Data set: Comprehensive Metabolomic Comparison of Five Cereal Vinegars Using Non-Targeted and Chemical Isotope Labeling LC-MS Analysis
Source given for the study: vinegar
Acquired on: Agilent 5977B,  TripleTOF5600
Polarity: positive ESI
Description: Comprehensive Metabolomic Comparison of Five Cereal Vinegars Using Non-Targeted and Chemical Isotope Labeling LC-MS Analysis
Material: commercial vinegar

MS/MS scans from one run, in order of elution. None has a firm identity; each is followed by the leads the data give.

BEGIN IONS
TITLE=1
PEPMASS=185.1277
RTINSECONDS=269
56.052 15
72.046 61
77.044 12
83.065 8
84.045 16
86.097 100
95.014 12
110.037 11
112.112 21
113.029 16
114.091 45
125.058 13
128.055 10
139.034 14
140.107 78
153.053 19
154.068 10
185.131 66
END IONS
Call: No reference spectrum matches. Formula: undetermined. Neutral losses: CH3NO to 140.107. Small ions: 112.112 C7H14N+, 86.097 C5H12N+, 84.045 C4H6NO+. Commonly read as 86.097 (leucine or isoleucine immonium), 84.045 (glutamate or glutamine fragment), though other structures fit.

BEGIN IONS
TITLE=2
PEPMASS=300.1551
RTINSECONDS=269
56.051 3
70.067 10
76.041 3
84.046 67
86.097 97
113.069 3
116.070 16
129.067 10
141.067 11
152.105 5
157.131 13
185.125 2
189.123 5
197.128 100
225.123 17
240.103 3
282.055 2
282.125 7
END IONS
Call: Fragment formulas: 197.128 C10H17N2O2+, 86.097 C5H12N+. C13H22N3O5+; most likely C13H21N3O5 as [M+H]+. No structure assigned.

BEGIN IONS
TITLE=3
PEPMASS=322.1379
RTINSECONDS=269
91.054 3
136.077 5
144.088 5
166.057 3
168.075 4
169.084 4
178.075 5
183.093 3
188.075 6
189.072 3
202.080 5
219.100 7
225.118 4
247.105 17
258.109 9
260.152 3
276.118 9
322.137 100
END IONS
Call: C13H21N3NaO5+; most likely C13H21N3O5 as [M+Na]+. No structure assigned. This ion alone may not settle the call.

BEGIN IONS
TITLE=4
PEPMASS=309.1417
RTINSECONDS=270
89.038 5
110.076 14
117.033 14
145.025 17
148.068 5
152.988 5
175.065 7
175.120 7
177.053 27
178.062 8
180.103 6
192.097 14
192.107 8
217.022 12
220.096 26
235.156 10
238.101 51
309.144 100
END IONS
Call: Best ion formula, uncertain: C15H21N2O5+. The call may need more than this one scan.

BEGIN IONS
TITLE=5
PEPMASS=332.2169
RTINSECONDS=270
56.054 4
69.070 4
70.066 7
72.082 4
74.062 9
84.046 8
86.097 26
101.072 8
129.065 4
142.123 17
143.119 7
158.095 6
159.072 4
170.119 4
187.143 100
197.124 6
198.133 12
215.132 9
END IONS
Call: Peaks explained: 187.143 C9H19N2O2+, 142.123 C8H16NO+, 86.097 C5H12N+. C15H30N3O5+; most likely C15H29N3O5 as [M+H]+. No structure assigned.

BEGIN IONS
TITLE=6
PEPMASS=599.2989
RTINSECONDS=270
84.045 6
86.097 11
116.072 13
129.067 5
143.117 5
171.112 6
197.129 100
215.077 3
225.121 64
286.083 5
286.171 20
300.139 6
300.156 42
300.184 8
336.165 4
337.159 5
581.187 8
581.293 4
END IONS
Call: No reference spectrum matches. Formula: undetermined. Small ions: 86.097 C5H12N+, 84.045 C4H6NO+.

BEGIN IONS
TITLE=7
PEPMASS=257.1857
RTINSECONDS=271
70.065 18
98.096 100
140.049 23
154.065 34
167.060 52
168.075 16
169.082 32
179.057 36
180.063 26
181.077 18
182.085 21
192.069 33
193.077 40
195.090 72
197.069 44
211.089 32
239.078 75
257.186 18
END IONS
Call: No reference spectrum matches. Formula: undetermined. Small ions: 98.096 C6H12N+, 70.065 C4H8N+. Commonly read as 70.065 (proline immonium), though other structures fit.

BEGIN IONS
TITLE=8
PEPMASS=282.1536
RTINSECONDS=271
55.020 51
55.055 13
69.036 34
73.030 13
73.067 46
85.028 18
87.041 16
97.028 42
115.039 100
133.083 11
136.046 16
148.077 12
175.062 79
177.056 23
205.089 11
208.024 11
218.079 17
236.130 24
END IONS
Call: Fragments: 115.039 C5H7O3+, 97.028 C5H5O2+, 85.028 C4H5O2+. C11H24NO7+; most likely C11H20O7 as [M+NH4]+. No structure assigned. Much of the strong signal is not assigned to this ion.

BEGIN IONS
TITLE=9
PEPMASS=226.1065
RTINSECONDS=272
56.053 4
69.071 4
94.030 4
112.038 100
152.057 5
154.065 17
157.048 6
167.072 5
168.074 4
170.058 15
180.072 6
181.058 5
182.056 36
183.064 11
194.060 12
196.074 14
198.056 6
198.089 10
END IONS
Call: Ion formula C11H16NO4+; adduct and structure open. This ion alone may not settle the call.

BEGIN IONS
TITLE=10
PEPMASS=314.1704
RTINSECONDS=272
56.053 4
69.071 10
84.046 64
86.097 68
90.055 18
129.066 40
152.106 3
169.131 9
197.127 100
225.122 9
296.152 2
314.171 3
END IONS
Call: Best ion formula, uncertain: C14H24N3O5+. This ion alone may not settle the call.

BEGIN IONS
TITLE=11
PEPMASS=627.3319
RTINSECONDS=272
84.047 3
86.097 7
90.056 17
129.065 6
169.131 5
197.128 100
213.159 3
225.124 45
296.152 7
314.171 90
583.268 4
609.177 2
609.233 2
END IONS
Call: Possibly a dimer of the ion at 314.171. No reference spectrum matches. Formula: undetermined. Small ions: 129.065 C5H9N2O2+, 90.056 C3H8NO2+, 86.097 C5H12N+.

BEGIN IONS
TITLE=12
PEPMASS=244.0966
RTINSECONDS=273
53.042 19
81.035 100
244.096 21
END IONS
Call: Best ion formula, uncertain: C14H14NO3+.

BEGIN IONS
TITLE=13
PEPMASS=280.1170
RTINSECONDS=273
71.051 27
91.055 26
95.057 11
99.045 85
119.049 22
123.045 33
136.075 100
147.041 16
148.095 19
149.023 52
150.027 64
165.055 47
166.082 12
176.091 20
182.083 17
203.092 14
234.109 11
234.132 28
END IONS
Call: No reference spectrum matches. Formula: undetermined. Small ions: 99.045 C5H7O2+, 91.055 C7H7+. Commonly read as 91.055 (benzyl or tropylium), though other structures fit.

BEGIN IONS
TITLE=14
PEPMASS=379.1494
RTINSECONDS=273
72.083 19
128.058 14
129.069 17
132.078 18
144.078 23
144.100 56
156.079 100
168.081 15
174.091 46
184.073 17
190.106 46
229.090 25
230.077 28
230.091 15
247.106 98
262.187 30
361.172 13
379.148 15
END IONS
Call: C18H23N2O7+; most likely C18H22N2O7 as [M+H]+. No structure assigned. This scan alone may not settle the call.

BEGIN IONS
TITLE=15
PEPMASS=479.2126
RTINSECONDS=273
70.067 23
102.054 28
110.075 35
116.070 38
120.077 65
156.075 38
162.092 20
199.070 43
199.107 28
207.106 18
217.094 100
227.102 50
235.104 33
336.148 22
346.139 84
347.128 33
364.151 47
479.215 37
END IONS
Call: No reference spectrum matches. Formula candidates: C22H31N4O8+ 0.09. Small ions: 116.070 C5H10NO2+.

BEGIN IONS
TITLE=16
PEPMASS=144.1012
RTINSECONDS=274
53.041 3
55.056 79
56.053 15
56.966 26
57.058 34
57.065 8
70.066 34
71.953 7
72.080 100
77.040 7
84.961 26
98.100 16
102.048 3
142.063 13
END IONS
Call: Ion formula C7H14NO2+; adduct and structure open.

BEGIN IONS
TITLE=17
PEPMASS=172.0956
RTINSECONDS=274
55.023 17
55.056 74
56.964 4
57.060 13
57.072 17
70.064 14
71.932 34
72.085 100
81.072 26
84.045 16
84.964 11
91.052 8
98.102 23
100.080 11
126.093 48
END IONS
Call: Assigned ions: 126.093 C7H12NO+, 84.045 C4H6NO+. Best ion formula, uncertain: C8H14NO3+. Much of the strong signal is not assigned to this ion.

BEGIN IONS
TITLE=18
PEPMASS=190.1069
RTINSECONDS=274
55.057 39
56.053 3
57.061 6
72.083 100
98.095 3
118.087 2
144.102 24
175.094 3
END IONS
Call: Best ion formula, uncertain: C8H16NO4+. The call may need more than this one scan. Much of the strong signal is not assigned to this ion.

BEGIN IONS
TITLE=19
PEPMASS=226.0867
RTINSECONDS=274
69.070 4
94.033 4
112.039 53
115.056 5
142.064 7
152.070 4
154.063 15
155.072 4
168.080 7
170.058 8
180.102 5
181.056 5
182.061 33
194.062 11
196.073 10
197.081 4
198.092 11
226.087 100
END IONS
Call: Assigned ions: 198.092 C13H12NO+, 182.061 C12H8NO+, 168.080 C12H10N+, 142.064 C10H8N+, 112.039 C5H6NO2+. C14H12NO2+; most likely C14H11NO2 as [M+H]+. No structure assigned.
Candidates for C14H11NO2 [M+H]+, with the chance of each: 0.20 Murrayanine, COc1cc(C=O)cc2c1[nH]c1ccccc12 | 0.08 6-methoxy-9H-carbazole-3-carbaldehyde, COc1ccc2[nH]c3ccc(C=O)cc3c2c1 | 0.03 Mukolidine, COc1cccc2c1[nH]c1ccc(C=O)cc12 | 0.03 Clauszoline-K, COc1ccc2c(c1)[nH]c1ccc(C=O)cc12 | 0.66 none of these

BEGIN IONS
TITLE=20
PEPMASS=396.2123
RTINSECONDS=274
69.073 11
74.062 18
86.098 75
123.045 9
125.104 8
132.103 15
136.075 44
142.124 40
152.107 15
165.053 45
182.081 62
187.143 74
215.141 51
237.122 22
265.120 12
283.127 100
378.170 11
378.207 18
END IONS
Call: Main product ions: 283.127 C13H19N2O5+, 187.143 C9H19N2O2+, 182.081 C9H12NO3+. Tentatively Ile-Thr-Tyr, CCC(C)C(N)C(=O)NC(C(=O)NC(Cc1ccc(O)cc1)C(=O)O)C(C)O or a related isomer (C19H29N3O6, [M+H]+). Likely class: Polypeptides.

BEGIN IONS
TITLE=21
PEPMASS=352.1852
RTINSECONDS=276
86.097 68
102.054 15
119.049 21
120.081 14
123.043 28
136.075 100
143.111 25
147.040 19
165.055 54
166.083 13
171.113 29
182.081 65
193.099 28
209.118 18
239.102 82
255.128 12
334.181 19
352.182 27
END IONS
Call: Fragments: 239.102 C11H15N2O4+, 136.075 C8H10NO+, 86.097 C5H12N+. Tentatively Leu-Gly-Tyr, CC(C)CC(N)C(=O)NCC(=O)NC(Cc1ccc(O)cc1)C(=O)O or a related isomer (C17H25N3O5, [M+H]+). Likely class: Polypeptides.
Candidates for C17H25N3O5 [M+H]+, with the chance of each: 0.30 Leu-Gly-Tyr, CC(C)CC(N)C(=O)NCC(=O)NC(Cc1ccc(O)cc1)C(=O)O | 0.07 Ile-Gly-Tyr, CCC(C)C(N)C(=O)NCC(=O)NC(Cc1ccc(O)cc1)C(=O)O | 0.04 Gly-Leu-Tyr, CC(C)CC(NC(=O)CN)C(=O)NC(Cc1ccc(O)cc1)C(=O)O | 0.59 none of these

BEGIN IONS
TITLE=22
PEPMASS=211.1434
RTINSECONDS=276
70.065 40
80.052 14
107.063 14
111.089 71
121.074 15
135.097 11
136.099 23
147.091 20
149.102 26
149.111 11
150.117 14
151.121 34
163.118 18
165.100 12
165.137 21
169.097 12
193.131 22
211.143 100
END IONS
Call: Fragment formulas: 169.097 C8H13N2O2+, 147.091 C9H11N2+, 70.065 C4H8N+. C11H19N2O2+; most likely C11H18N2O2 as [M+H]+. No structure assigned.

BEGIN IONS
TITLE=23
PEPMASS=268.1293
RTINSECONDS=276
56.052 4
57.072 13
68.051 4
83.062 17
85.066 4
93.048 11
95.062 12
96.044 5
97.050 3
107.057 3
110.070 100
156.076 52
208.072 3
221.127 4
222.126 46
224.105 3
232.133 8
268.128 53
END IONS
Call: Best ion formula, uncertain: C12H18N3O4+. This scan alone may not settle the call.

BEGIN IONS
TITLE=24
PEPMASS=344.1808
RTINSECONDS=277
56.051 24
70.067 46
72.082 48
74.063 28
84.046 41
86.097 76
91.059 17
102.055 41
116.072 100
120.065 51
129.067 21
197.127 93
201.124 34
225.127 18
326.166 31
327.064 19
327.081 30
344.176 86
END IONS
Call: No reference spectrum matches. Formula candidates: C15H26N3O6+ 0.72. Top candidate: [M+H]+ of C15H25N3O6. If C15H26N3O6+: peaks explained: 197.127 C10H17N2O2+, 116.072 C5H10NO2+.

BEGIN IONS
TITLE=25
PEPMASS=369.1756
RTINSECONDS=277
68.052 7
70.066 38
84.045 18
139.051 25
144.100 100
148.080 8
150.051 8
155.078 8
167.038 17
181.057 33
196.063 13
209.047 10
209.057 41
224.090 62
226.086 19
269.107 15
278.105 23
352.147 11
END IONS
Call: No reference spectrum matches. Formula candidates: C16H25N4O6+ 0.42. Small ions: 84.045 C4H6NO+, 70.066 C4H8N+. Commonly read as 84.045 (glutamate or glutamine fragment), 70.066 (proline immonium), though other structures fit.
